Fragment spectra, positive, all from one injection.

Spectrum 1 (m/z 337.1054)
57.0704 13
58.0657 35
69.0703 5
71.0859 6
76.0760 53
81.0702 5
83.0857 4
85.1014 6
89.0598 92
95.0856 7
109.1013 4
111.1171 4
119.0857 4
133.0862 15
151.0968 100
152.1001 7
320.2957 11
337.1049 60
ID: The ion is C18H18NaO5+. Another ion of the same compound would help confirm this. Eluted at 5.9 min.

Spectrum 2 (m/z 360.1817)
57.0704 1
69.0703 2
81.0702 1
91.0543 2
91.8912 2
95.0856 2
97.1013 1
105.0337 39 C7H5O+
106.0370 3
149.0236 2
163.0755 100 C10H11O2+
164.0788 12
254.9140 1
302.0537 1
ID: [M+NH4]+ of C20H22O5; best candidate, uncertain: Di(propylene glycol) dibenzoate, CC(COCC(C)OC(=O)c1ccccc1)OC(=O)c1ccccc1. Eluted at 6.1 min.
Chance of each structure for C20H22O5 [M+NH4]+: Di(propylene glycol) dibenzoate, CC(COCC(C)OC(=O)c1ccccc1)OC(=O)c1ccccc1: 0.63; 2-(2-benzoyloxypropoxy)propyl benzoate, CC(COC(=O)c1ccccc1)OCC(C)OC(=O)c1ccccc1: 0.14; 2-(1-benzoyloxypropan-2-yloxy)propyl benzoate, CC(COC(=O)c1ccccc1)OC(C)COC(=O)c1ccccc1: 0.06; 3-(3-benzoyloxypropoxy)propyl benzoate, O=C(OCCCOCCCOC(=O)c1ccccc1)c1ccccc1: 0.04; not listed: 0.13

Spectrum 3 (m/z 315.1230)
81.0701 2
83.0857 1
91.8920 2
93.0700 1
95.0856 3
105.0336 16 C7H5O+ benzoyl
106.0370 2
109.1012 2
127.1457 1
134.9818 1
149.0600 100 C9H9O2+
150.0634 11
279.2321 1
289.2535 1
ID: Likely Diethylene glycol dibenzoate, O=C(OCCOCCOC(=O)c1ccccc1)c1ccccc1 (C18H18O5, [M+H]+). Eluted at 6.0 min.
Chance of each structure for C18H18O5 [M+H]+: Diethylene glycol dibenzoate, O=C(OCCOCCOC(=O)c1ccccc1)c1ccccc1: 0.84; not listed: 0.16

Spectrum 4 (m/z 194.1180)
58.0657 12 C3H8N+
60.0449 3 C2H6NO+
60.0813 2 C3H10N+
73.0287 2 C3H5O2+
83.9301 2
89.0599 11
91.8928 2
93.0700 4 C7H9+
107.0858 4 C8H11+ loss of C3H5NO2
113.9639 2
124.0398 2
133.0862 4
135.0443 47 C8H7O2+ loss of C3H9N
135.1171 39 C10H15+ loss of CHNO2
136.0479 3
136.1205 5
152.1436 2
194.1178 100 precursor
ID: Best ion formula, uncertain: C11H16NO2+. Eluted at 5.9 min.
Chance of each structure: (3-carboxyphenyl)methyl-trimethylazanium, C[N+](C)(C)Cc1cccc(C(=O)O)c1 as [M]+: 0.30; (4-carboxyphenyl)methyl-trimethylazanium, C[N+](C)(C)Cc1ccc(C(=O)O)cc1 as [M]+: 0.17; 1,3-Benzodioxolylbutanamine, CCC(N)Cc1ccc2c(c1)OCO2 as [M+H]+: 0.07; not listed: 0.46

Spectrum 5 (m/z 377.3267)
57.0704 3
71.0859 3
85.0650 4
85.1013 2
87.0443 2
89.0599 100
90.0632 3
95.0856 3
107.0705 6 C4H11O3+
113.0963 2
123.0443 4
133.0861 46
134.0892 2
149.0235 2
151.0967 8 C6H15O4+
177.1122 4
195.1229 51 C8H19O5+
196.1261 5
ID: [M+H]+ of C21H44O5; a weak lead is 2-[2-[2-(2-tridecoxyethoxy)ethoxy]ethoxy]ethanol, CCCCCCCCCCCCCOCCOCCOCCOCCO or something close to it. Eluted at 6.1 min.
Chance of each structure for C21H44O5 [M+H]+: 2-[2-[2-(2-tridecoxyethoxy)ethoxy]ethoxy]ethanol, CCCCCCCCCCCCCOCCOCCOCCOCCO: 0.60; not listed: 0.40

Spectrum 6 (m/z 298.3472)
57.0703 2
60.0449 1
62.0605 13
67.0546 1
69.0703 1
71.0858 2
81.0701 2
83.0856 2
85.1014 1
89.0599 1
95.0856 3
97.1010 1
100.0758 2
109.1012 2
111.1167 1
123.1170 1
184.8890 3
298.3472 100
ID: Best ion formula, uncertain: C20H44N+. A better scan would help confirm this. Eluted at 6.0 min.

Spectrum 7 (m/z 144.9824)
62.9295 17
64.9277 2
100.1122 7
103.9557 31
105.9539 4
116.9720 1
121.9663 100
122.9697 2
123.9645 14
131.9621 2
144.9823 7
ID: Reads as inorganic or metal-containing ion. Eluted at 6.1 min.

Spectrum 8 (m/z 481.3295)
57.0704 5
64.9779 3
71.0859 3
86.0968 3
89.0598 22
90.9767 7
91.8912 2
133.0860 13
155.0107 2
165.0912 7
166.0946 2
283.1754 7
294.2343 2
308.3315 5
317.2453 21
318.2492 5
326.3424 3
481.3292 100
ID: Small ions: 165.0912 C10H13O2+, 133.0860 C6H13O3+, 89.0598 C4H9O2+, 86.0968 C5H12N+, 71.0859 C5H11+, 57.0704 C4H9+. Commonly read as 133.0860 (polyethylene glycol unit), 89.0598 (polyethylene glycol unit), though other structures fit. No confident formula. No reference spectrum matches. Eluted at 6.0 min.

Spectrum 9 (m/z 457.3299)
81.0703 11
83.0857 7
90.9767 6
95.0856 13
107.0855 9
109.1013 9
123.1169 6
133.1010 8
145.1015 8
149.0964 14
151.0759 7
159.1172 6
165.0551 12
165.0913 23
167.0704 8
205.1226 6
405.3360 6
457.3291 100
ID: Small ions: 165.0913 C10H13O2+, 159.1172 C12H15+, 151.0759 C9H11O2+, 149.0964 C10H13O+, 145.1015 C11H13+, 133.1010 C10H13+, 123.1169 C9H15+, 109.1013 C8H13+, 107.0855 C8H11+, 95.0856 C7H11+, 83.0857 C6H11+, 81.0703 C6H9+. No confident formula. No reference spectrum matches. Eluted at 5.9 min.

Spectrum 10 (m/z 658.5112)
59.0496 15 C3H7O+
73.0288 7 C3H5O2+
81.0701 6 C6H9+
87.0442 14 C4H7O2+
89.0599 100 C4H9O2+
90.0632 6
91.8924 4
103.0756 5 C5H11O2+
109.1012 6 C8H13+
119.0858 3
133.0861 44 C6H13O3+
147.1015 4 C7H15O3+
177.1122 15 C8H17O4+
181.0195 3
461.0859 4
551.9904 5
552.8260 5
592.1146 4
ID: Likely formula C33H68O11 ([M+NH4]+, ion C33H72NO11+). Likely class: Organooxygen compounds. Eluted at 6.0 min.
Chance of each structure for C33H68O11 [M+NH4]+: C13-Alcohol-10-ethoxylate, CCCCCCCCCCCCCOCCOCCOCCOCCOCCOCCOCCOCCOCCOCCO: 0.22; CCCCCCCCCCCC(C)OCCOCCOCCOCCOCCOCCOCCOCCOCCOCCO: 0.20; CC(C)CCCCCCCCCCOCCOCCOCCOCCOCCOCCOCCOCCOCCOCCO: 0.05; not listed: 0.53

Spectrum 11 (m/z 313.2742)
55.0548 9 C4H7+
67.0547 8 C5H7+
69.0703 29 C5H9+
81.0701 19 C6H9+
83.0857 25 C6H11+
95.0857 21 C7H11+
97.1014 23 C7H13+
105.0337 13
107.0857 7 C8H11+
109.1014 16 C8H13+
111.1170 9 C8H15+
121.1013 11 C9H13+
123.1170 8 C9H15+
133.1015 8 C10H13+
135.1172 10 C10H15+
149.0599 100
149.1328 8 C11H17+
245.2266 9 C18H29+ loss of CH8O3
ID: The ion is C19H37O3+. Possibly formed in the source. Eluted at 6.2 min.

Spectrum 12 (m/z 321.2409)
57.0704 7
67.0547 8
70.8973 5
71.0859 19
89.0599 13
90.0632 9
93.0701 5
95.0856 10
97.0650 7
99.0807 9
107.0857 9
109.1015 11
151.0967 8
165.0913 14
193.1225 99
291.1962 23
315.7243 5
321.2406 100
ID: Best ion formula, uncertain: C18H34NaO3+. Eluted at 6.0 min.

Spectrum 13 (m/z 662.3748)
59.0497 20 C3H7O+
81.0702 9 C6H9+
86.0967 4 C5H12N+
89.0599 22
93.0700 5 C7H9+
95.0857 10 C7H11+
107.0856 8 C8H11+
109.1013 7 C8H13+
121.1014 8 C9H13+
123.1171 8 C9H15+
126.0221 20 C2H8NO3S+
133.0861 8
149.1328 5 C11H17+
151.0756 6 C9H11O2+
169.0862 5 C9H13O3+
197.0810 100 C10H13O4+
198.0843 11
231.1021 6 C14H15O3+
ID: Best ion formula, uncertain: C36H56NO8S+. Eluted at 6.1 min.
Chance of each structure for C36H55NO8S [M+H]+: COc1c(O)c(C)c(CC=C(C)CCC=C(C)CCC=C(C)CCC=C(C)CCC=C(C)C(=O)NCCS(=O)(=O)O)c(O)c1OC (in silico): 0.11; not listed: 0.89

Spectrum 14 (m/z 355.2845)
55.0548 23 C4H7+
67.0547 30 C5H7+
69.0703 20 C5H9+
81.0702 51 C6H9+
83.0857 23 C6H11+
93.0701 20 C7H9+
95.0856 44 C7H11+
97.1014 24 C7H13+
100.0758 100
107.0857 23 C8H11+
109.1014 43 C8H13+
123.1170 22 C9H15+
125.0963 68 C8H13O+
133.1014 57 C10H13+
151.1120 47 C10H15O+
245.2265 21 C18H29+
275.2010 34 C18H27O2+ loss of C3H12O2
355.2823 47 precursor
ID: The ion is C21H39O4+. Eluted at 6.1 min.

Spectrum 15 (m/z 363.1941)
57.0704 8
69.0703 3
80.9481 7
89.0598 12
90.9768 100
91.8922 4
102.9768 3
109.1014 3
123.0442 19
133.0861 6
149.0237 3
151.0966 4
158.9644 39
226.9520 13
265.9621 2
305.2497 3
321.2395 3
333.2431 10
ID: Best ion formula, uncertain: C19H32KO4+. Another ion of the same compound would help confirm this. Some main peaks are unassigned, so the spectrum may be mixed. Eluted at 6.0 min.

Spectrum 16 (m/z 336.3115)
57.0704 2
71.0859 2
85.1014 2
89.0599 83
90.0633 3
91.8906 1
107.0705 3
133.0861 12
151.0968 100 C6H15O4+
152.1000 6
ID: [M+NH4]+ of C18H38O4; probably Triethylene Glycol Monododecyl Ether, CCCCCCCCCCCCOCCOCCOCCO or a near isomer. Eluted at 5.9 min.
Chance of each structure for C18H38O4 [M+NH4]+: Triethylene Glycol Monododecyl Ether, CCCCCCCCCCCCOCCOCCOCCO: 0.78; 2-[2-(2-dodecan-2-yloxyethoxy)ethoxy]ethanol, CCCCCCCCCCC(C)OCCOCCOCCO: 0.05; 2-[2-(2-dodecan-3-yloxyethoxy)ethoxy]ethanol, CCCCCCCCCC(CC)OCCOCCOCCO: 0.04; not listed: 0.13

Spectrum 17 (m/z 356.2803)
55.0548 10 C4H7+
81.0702 18 C6H9+
90.9768 15
95.0857 20 C7H11+
97.1013 12 C7H13+
109.1013 25 C8H13+
111.0804 11 C7H11O+
121.1013 18 C9H13+
123.1170 15 C9H15+
125.0964 19 C8H13O+
137.0963 11 C9H13O+
149.1328 12 C11H17+
151.1120 12 C10H15O+
220.9350 11
275.2011 11 C18H27O2+ loss of C2H11NO2
293.2114 100 C18H29O3+ loss of C2H9NO
294.2157 21
321.2791 16
ID: Best ion formula, uncertain: C20H38NO4+. Eluted at 5.9 min.

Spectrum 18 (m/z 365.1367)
57.0704 36 C4H9+
71.0859 31 C5H11+
83.1165 6
89.0599 37
90.9768 20
95.0857 8 C7H11+
123.0443 54 C7H7O2+
134.1128 7
147.9978 6
149.0235 100 C8H5O3+
151.0963 7 C6H15O4+
158.9641 7
162.1871 6
163.0750 6 C10H11O2+
219.0655 12 C12H11O4+
295.3625 7
333.2431 39
365.1364 78 precursor
ID: [M+Na]+ of C20H22O5; probably Di(propylene glycol) dibenzoate, CC(COCC(C)OC(=O)c1ccccc1)OC(=O)c1ccccc1 or a near isomer. Another ion of the same compound would help confirm this. Eluted at 6.0 min.

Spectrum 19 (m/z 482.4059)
57.0704 2
71.0859 1
87.0442 2
89.0598 100
90.0632 4
107.0704 1
133.0861 57
134.0894 4
177.1123 14
178.1156 1
195.1228 3
239.1492 3
283.1754 43 C12H27O7+
284.1788 6
ID: Likely formula C25H52O7 ([M+NH4]+, ion C25H56NO7+). Likely class: Organooxygen compounds. Eluted at 6.1 min.
Chance of each structure for C25H52O7 [M+NH4]+: CCCCCCCCCCCCCOCCOCCOCCOCCOCCOCCO: 0.27; CCCCCCCCCCCC(C)OCCOCCOCCOCCOCCOCCO (in silico): 0.08; not listed: 0.65

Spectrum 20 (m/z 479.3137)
81.0701 15 C6H9+
91.8903 7
95.0856 7 C7H11+
97.0648 10 C6H9O+
107.0858 7 C8H11+
109.1012 7 C8H13+
121.1013 11 C9H13+
165.0912 100 C10H13O2+
166.0945 15
171.0803 9 C12H11O+
187.0368 37 C9H8NaO3+
211.1119 7 C15H15O+
315.2296 14 C19H32NaO2+
327.1935 8 C19H28NaO3+
357.2797 14 C24H37O2+
395.2557 20 C24H36NaO3+ loss of C5H8O
396.2599 8
479.3137 88 precursor
ID: Best ion formula, uncertain: C29H44NaO4+. Eluted at 6.1 min.

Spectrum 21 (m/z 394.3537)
57.0704 34 C4H9+
71.0859 36 C5H11+
81.0702 21 C6H9+
85.0650 75 C5H9O+
85.1013 27 C6H13+
89.0598 100
93.0699 19 C7H9+
95.0856 23 C7H11+
105.0700 20 C8H9+
107.0856 22 C8H11+
113.0962 24 C7H13O+
119.0857 26 C9H11+
121.1014 19 C9H13+
133.0861 56
133.1013 22 C10H13+
145.1013 21 C11H13+
157.1012 20
195.1230 83 C8H19O5+
ID: Likely formula C21H44O5 ([M+NH4]+, ion C21H48NO5+). A better scan would help confirm this. Eluted at 6.0 min.
Chance of each structure for C21H44O5 [M+NH4]+: 2-[2-[2-(2-tridecoxyethoxy)ethoxy]ethoxy]ethanol, CCCCCCCCCCCCCOCCOCCOCCOCCO: 0.10; 2-[2-[2-(2-tridecan-7-yloxyethoxy)ethoxy]ethoxy]ethanol, CCCCCCC(CCCCCC)OCCOCCOCCOCCO: 0.05; CCCCCCCCCCCC(C)OCCOCCOCCOCCO (in silico): 0.04; not listed: 0.81

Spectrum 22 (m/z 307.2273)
67.0546 42 C5H7+
79.0545 52 C6H7+
81.0701 39 C6H9+
90.9768 100
91.0544 29 C7H7+
93.0700 46 C7H9+
97.1013 30 C7H13+
105.0700 26 C8H9+
107.0857 53 C8H11+
109.1013 27 C8H13+
119.0858 31 C9H11+
121.1014 33 C9H13+
125.0962 38 C8H13O+
133.1014 39 C10H13+
135.0804 26 C9H11O+
147.1169 30 C11H15+
149.0963 37 C10H13O+
275.2007 91 C18H27O2+ loss of CH4O
ID: The ion is C19H31O3+. Eluted at 6.0 min.

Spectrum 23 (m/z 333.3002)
57.0705 2
62.9822 1
71.0859 3
81.0702 2
85.1013 2
89.0599 100
90.0632 5
95.0856 3
107.0705 5 C4H11O3+
109.1015 2
128.9536 2
133.0861 11
149.0600 20
150.0632 15
151.0967 63 C6H15O4+
152.0999 3
167.9937 2
225.0425 2
ID: [M+H]+ of C19H40O4; a weak lead is 2-[2-(2-tridecoxyethoxy)ethoxy]ethanol, CCCCCCCCCCCCCOCCOCCOCCO or something close to it. Eluted at 6.2 min.
Chance of each structure for C19H40O4 [M+H]+: 2-[2-(2-tridecoxyethoxy)ethoxy]ethanol, CCCCCCCCCCCCCOCCOCCOCCO: 0.65; 2-[2-[2-(11-methyldodecoxy)ethoxy]ethoxy]ethanol, CC(C)CCCCCCCCCCOCCOCCOCCO: 0.03; not listed: 0.32

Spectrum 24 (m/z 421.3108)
69.0703 7 C5H9+
81.0701 8 C6H9+
93.0700 8 C7H9+
95.0857 9 C7H11+
105.0700 6 C8H9+
107.0857 9 C8H11+
109.1013 11 C8H13+
119.0857 6 C9H11+
121.1014 8 C9H13+
133.1015 7 C10H13+
135.1170 6 C10H15+
145.1014 11 C11H13+
147.1171 8 C11H15+
159.1171 7 C12H15+
165.0912 100 C10H13O2+
166.0945 10
201.1639 13 C15H21+
205.1225 26 C13H17O2+
ID: Best ion formula, uncertain: C29H41O2+. Eluted at 6.1 min.
Chance of each structure: CC(C)=CCCC(C)=CC=CC(C)=CC=CC1(C)CCc2c(C)c(O)c(C)c(C)c2O1 as [M+H]+: 0.19; COc1cc(C)c(OC)c(CC=C(C)CC(O)C=C(C)CCC=C(C)C(O)CC=C(C)C)c1 as [M+H-2H2O]+ (in silico): 0.05; CC(=CCCC(C)=CCCC1(C)CCc2c(C)c(O)c(C)c(C)c2O1)CCC=C(CO)CO as [M+H-2H2O]+: 0.03; not listed: 0.73

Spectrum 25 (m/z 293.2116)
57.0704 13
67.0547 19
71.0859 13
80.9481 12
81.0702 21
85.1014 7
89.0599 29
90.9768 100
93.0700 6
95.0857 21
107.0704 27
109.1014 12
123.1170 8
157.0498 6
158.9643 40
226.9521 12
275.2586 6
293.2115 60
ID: The ion is C18H29O3+. A better scan would help confirm this. Eluted at 6.0 min.

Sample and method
Organism or sample type: Mus musculus
Instrument: Q Exactive
Sample: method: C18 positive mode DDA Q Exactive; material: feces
Dataset: Maternal Infant Mouse Antibiotics
Repository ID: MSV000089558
